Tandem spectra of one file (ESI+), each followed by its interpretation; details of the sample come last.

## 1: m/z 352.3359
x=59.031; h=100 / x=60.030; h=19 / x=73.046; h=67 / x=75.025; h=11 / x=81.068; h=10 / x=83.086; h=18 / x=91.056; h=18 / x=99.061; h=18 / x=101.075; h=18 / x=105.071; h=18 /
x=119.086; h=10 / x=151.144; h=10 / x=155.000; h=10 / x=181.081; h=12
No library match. No confident formula. Fragments with one fitting formula: 83.086 C6H11+. It comes off at 1425 s.

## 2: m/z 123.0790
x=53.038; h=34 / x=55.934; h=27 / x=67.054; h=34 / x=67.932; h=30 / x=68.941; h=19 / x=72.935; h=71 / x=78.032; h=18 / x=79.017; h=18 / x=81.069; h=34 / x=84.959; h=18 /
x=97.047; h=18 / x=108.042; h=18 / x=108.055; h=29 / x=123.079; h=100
Tentative composition C8H11O+. Much of the strong signal is not assigned to this ion. It comes off at 1426 s.

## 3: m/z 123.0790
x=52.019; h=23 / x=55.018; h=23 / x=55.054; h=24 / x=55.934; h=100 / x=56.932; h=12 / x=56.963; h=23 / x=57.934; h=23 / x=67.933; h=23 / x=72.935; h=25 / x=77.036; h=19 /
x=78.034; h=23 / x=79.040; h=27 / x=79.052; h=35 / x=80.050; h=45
Tentative composition C8H11O+. A better scan would help confirm this. Much of the strong signal is not assigned to this ion. It comes off at 1427 s.

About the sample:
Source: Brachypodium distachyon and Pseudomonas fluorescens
MS platform: 6520 Quadrupole Time-of-Flight LC/MS
Material: plant growth solution
Strain: Bd21 and SBW25
Title: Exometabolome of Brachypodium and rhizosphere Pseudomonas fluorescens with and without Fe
